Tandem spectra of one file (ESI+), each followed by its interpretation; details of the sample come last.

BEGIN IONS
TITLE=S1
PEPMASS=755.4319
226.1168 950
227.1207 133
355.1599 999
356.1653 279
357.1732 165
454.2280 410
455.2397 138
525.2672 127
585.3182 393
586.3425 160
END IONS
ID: C34H59N8O11+; most likely C34H58N8O11 as [M+H]+. No structure assigned. Elutes at 3.6 min.

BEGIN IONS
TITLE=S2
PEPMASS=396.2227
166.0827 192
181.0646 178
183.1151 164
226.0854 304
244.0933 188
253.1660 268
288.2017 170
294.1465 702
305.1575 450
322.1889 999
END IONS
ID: Losses from the precursor: C3H9NO2 to 305.1575. Elutes at 3.7 min.

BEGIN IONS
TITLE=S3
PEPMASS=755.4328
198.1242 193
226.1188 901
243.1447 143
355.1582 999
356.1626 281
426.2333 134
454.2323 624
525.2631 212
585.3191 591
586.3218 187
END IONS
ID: C34H59N8O11+; most likely C34H58N8O11 as [M+H]+. No structure assigned. Elutes at 3.7 min.
Peak formulas, by exact mass: 198.1242 C9H16N3O2+ | 226.1188 C10H16N3O3+ | 243.1447 C10H19N4O3+ | 454.2323 C20H32N5O7+

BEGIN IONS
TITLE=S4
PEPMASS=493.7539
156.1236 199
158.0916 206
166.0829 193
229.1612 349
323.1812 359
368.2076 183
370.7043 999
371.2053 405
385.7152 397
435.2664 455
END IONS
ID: Small ions: 158.0916 C6H12N3O2+, 156.1236 C6H14N5+. Elutes at 3.7 min.

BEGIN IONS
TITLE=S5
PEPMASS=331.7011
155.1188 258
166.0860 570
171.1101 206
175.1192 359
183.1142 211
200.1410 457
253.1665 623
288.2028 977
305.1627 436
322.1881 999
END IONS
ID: Not annotated. Elutes at 3.8 min.

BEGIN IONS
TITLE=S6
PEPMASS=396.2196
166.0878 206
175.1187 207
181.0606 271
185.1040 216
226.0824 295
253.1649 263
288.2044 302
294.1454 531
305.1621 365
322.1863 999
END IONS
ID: No confident match or formula. Elutes at 3.9 min.

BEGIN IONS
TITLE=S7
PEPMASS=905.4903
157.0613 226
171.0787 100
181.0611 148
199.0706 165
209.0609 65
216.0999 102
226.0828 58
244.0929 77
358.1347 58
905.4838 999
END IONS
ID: No confident match or formula. Elutes at 3.9 min.

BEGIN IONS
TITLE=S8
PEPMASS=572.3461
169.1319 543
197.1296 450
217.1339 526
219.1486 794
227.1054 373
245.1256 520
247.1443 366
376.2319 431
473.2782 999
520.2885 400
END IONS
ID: [M+H]+ of C30H45N5O6; a weak lead is CC(C)CC(NC(=O)C(Cc1ccccc1)NC(=O)C1CCCN1C(=O)C1CCCN1C(=O)C(N)C(C)C)C(=O)O or something close to it. Likely class: Polypeptides. This scan alone may not settle the call. Elutes at 4.2 min.
Possible structures for C30H45N5O6 [M+H]+ (probability): CC(C)CC(NC(=O)C(Cc1ccccc1)NC(=O)C1CCCN1C(=O)C1CCCN1C(=O)C(N)C(C)C)C(=O)O (0.40) | CCC(C)C(NC(=O)C(Cc1ccccc1)NC(=O)C1CCCN1C(=O)C1CCCN1C(=O)C(N)C(C)C)C(=O)O (in silico) (0.03) | something else (0.57)
Peak formulas, by exact mass: 197.1296 C10H17N2O2+ | 217.1339 C13H17N2O+ | 219.1486 C13H19N2O+ | 247.1443 C14H19N2O2+ | 520.2885 C29H38N5O4+ (loss of CH8O2)

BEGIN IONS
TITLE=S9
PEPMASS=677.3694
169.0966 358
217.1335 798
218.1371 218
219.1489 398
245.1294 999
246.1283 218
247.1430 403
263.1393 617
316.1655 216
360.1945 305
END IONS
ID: Likely CC(NC(=O)C(NC(=O)C(N)Cc1ccccc1)C(C)C)C(=O)N1CCCC1C(=O)NC(Cc1ccccc1)C(=O)N1CCCC1C(=O)O or a close isomer (C36H48N6O7, [M+H]+). Elutes at 4.3 min.
Possible structures for C36H48N6O7 [M+H]+ (probability): CC(NC(=O)C(NC(=O)C(N)Cc1ccccc1)C(C)C)C(=O)N1CCCC1C(=O)NC(Cc1ccccc1)C(=O)N1CCCC1C(=O)O (0.72) | something else (0.28)
Peak formulas, by exact mass: 169.0966 C8H13N2O2+ | 217.1335 C13H17N2O+ | 219.1489 C13H19N2O+ | 245.1294 C14H17N2O2+ | 246.1283 C18H16N+ | 247.1430 C14H19N2O2+ | 263.1393 C14H19N2O3+ | 316.1655 C17H22N3O3+ | 360.1945 C24H26NO2+

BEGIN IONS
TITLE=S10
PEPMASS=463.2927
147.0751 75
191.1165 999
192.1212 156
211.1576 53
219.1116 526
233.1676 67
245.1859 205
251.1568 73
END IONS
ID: C24H39N4O5+; most likely C24H38N4O5 as [M+H]+. No structure assigned. Elutes at 4.4 min.
Peak formulas, by exact mass: 191.1165 C11H15N2O+ | 219.1116 C12H15N2O2+ | 245.1859 C12H25N2O3+

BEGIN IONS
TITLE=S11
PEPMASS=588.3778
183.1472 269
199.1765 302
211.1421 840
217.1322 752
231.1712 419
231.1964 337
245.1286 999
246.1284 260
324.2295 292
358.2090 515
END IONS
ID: Tentative composition C31H50N5O6+. Elutes at 4.5 min.
Peak formulas, by exact mass: 211.1421 C9H17N5O+• | 231.1712 C11H23N2O3+ | 231.1964 C13H27O3+ | 245.1286 C14H17N2O2+ | 246.1284 C18H16N+ | 358.2090 C15H28N5O5+

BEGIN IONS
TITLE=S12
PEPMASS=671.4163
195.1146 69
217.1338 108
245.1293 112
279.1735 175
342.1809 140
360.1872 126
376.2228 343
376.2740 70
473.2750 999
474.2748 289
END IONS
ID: [M+H]+ of C35H54N6O7; a weak lead is CC(C)CC(NC(=O)C(Cc1ccccc1)NC(=O)C1CCCN1C(=O)C1CCCN1C(=O)C(NC(=O)C(N)C(C)C)C(C)C)C(=O)O or something close to it. Likely class: Polypeptides. Elutes at 4.6 min.
Possible structures for C35H54N6O7 [M+H]+ (probability): CC(C)CC(NC(=O)C(Cc1ccccc1)NC(=O)C1CCCN1C(=O)C1CCCN1C(=O)C(NC(=O)C(N)C(C)C)C(C)C)C(=O)O (0.55) | CCC(C)C(NC(=O)C(Cc1ccccc1)NC(=O)C1CCCN1C(=O)C1CCCN1C(=O)C(NC(=O)C(N)C(C)C)C(C)C)C(=O)O (in silico) (0.05) | something else (0.40)
Peak formulas, by exact mass: 217.1338 C13H17N2O+ | 245.1293 C14H17N2O2+ | 279.1735 C20H23O+ | 342.1809 C19H24N3O3+ | 360.1872 C14H26N5O6+ | 376.2228 C20H30N3O4+ | 376.2740 C25H34N3+ | 473.2750 C25H37N4O5+ (loss of C10H18N2O2)

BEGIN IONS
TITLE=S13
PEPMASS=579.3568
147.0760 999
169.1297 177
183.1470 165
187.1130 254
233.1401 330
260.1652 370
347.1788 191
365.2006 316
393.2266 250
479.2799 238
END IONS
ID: Small ions: 147.0760 C5H11N2O3+. Elutes at 4.9 min.

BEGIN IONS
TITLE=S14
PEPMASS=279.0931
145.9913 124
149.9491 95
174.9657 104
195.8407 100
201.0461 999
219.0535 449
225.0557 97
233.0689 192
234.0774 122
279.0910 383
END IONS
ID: [M+H]+ of C18H15OP; best candidate, uncertain: Triphenylphosphine oxide, O=P(c1ccccc1)(c1ccccc1)c1ccccc1. Likely class: Benzene and substituted derivatives. Elutes at 5.8 min.
Possible structures for C18H15OP [M+H]+ (probability): Triphenylphosphine oxide, O=P(c1ccccc1)(c1ccccc1)c1ccccc1 (0.62) | something else (0.38)
Peak formulas, by exact mass: 201.0461 C12H10OP+ (loss of C6H6) | 279.0910 C18H16OP+ (precursor)

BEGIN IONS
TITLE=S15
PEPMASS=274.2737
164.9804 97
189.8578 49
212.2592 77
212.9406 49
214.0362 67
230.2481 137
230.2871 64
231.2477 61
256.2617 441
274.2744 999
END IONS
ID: Ion formula C16H36NO2+; adduct and structure open. Elutes at 6.1 min.

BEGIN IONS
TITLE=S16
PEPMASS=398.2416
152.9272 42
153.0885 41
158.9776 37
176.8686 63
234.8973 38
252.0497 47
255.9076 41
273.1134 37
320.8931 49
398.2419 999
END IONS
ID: Tentative composition C21H33N3NaO3+. This ion alone may not settle the call. Elutes at 6.7 min.

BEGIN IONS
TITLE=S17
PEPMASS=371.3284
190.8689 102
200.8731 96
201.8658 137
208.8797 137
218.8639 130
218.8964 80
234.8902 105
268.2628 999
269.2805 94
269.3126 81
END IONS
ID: Tentative composition C21H43N2O3+. This scan alone may not settle the call. Elutes at 7.0 min.
Peak formulas, by exact mass: 268.2628 C17H34NO+ (loss of C4H9NO2)

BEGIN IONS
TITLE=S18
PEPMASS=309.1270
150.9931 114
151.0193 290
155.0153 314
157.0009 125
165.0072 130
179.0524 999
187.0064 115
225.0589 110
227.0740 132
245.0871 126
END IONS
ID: Formula candidates: C15H21N2O3S+, score 0.12. Elutes at 7.5 min.

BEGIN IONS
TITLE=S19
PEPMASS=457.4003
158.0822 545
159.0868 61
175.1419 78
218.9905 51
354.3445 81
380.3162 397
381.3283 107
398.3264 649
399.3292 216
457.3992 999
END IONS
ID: Losses from the precursor: C3H9N to 398.3264. Formula candidates: C26H53N2O4+, score 0.40. Elutes at 7.7 min.

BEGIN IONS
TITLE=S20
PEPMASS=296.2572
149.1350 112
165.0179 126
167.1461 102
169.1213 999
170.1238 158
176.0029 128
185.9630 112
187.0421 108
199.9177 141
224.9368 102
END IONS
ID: Tentative composition C18H34NO2+. This scan alone may not settle the call. Much of the strong signal is not assigned to this ion. Elutes at 7.9 min.

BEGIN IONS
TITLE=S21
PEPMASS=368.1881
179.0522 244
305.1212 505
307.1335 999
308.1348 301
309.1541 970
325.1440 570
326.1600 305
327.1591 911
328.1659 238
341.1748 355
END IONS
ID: Tentative composition C22H26NO4+. This scan alone may not settle the call. Much of the strong signal is not assigned to this ion. Elutes at 7.9 min.

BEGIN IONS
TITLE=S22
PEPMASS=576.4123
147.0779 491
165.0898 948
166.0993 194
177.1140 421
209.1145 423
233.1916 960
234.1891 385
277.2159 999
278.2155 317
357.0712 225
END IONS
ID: Tentative composition C30H58NO9+. Elutes at 8.4 min.

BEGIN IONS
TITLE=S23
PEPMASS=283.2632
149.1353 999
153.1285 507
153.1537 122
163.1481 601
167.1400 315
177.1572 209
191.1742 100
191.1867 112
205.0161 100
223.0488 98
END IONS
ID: Tentative composition C18H35O2+. Much of the strong signal is not assigned to this ion. Elutes at 9.0 min.

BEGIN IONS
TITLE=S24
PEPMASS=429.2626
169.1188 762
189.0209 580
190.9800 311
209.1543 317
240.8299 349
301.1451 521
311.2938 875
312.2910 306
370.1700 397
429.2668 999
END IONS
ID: Ion formula C24H38NaO5+; adduct and structure open. This ion alone may not settle the call. Elutes at 9.7 min.

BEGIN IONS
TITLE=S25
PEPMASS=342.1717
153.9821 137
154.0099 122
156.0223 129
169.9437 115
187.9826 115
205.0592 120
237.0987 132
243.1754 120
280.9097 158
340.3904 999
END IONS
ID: Tentative composition C20H24NO4+. This scan alone may not settle the call. Much of the strong signal is not assigned to this ion. Elutes at 9.8 min.

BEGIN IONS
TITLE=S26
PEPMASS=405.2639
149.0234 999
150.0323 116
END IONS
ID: Tentative composition C24H37O5+. Elutes at 10.0 min.
Peak formulas, by exact mass: 149.0234 C8H5O3+

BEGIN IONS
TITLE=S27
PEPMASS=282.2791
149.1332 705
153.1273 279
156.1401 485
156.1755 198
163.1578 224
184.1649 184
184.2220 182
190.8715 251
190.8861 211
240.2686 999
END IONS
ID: C18H36NO+; most likely C18H35NO as [M+H]+. No structure assigned. Elutes at 10.0 min.

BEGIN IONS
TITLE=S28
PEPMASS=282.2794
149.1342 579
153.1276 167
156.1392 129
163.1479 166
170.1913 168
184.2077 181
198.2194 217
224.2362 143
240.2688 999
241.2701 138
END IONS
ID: Ion formula C18H36NO+; adduct and structure open. This scan alone may not settle the call. Elutes at 10.1 min.
Peak formulas, by exact mass: 153.1276 C10H17O+ (loss of C8H19N) | 156.1392 C9H18NO+ (loss of C9H18) | 170.1913 C11H24N+ (loss of C7H12O) | 224.2362 C15H30N+ (loss of C3H6O) | 240.2688 C16H34N+ (loss of C2H2O)

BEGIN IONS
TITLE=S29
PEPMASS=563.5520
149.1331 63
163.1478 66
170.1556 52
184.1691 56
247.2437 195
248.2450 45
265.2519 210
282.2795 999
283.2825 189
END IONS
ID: Possibly a dimer of the ion at 282.2795. Small ions: 163.1478 C12H19+, 149.1331 C11H17+. Formula candidates: C36H71N2O2+, score 0.40. Elutes at 10.1 min.

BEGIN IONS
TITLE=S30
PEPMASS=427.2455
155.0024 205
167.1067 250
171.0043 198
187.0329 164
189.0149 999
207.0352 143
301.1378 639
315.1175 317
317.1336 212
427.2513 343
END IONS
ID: Tentative composition C24H36NaO5+. Elutes at 10.2 min.

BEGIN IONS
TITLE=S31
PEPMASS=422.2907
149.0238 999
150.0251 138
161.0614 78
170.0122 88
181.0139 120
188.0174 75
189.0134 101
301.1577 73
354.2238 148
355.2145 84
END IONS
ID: Tentative composition C24H40NO5+. Elutes at 10.2 min.
Peak formulas, by exact mass: 149.0238 C8H5O3+ | 181.0139 C8H5O5+

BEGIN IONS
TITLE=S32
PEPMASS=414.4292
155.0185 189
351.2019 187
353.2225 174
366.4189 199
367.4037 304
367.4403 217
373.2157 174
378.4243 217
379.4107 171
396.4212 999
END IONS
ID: Tentative composition C26H56NO2+. Much of the strong signal is not assigned to this ion. Elutes at 10.3 min.

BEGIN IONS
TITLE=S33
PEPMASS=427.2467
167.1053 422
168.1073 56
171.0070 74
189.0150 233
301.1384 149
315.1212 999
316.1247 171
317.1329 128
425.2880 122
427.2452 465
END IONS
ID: Tentative composition C24H36NaO5+. This scan alone may not settle the call. Elutes at 10.4 min.
Peak formulas, by exact mass: 167.1053 C8H16NaO2+ | 189.0150 C8H6NaO4+ | 315.1212 C16H20NaO5+ (loss of C8H16) | 427.2452 C24H36NaO5+ (precursor)

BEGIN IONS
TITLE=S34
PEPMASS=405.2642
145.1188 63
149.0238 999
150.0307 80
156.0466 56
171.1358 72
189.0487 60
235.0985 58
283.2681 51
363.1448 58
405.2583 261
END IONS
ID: Tentative composition C24H37O5+. Elutes at 10.4 min.
Peak formulas, by exact mass: 149.0238 C8H5O3+

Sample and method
Study design: Pseudomonas psychrophila JB418 was grown on 10% cheese curd agar and extracted with acetonitrile for LC-MS/MS. Individual biological replicates, a pooled replicate, medium controls and solvent blanks were analysed.
This injection: medium: 10% cheese curd agar; run type: medium control; extract: acetonitrile; method: Bruker compact qTOF, 90% methanol
Data set: 20200311 Pseudomonas psychrophila sp JB418 MS2
Keywords: Pseudomonas psychrophila
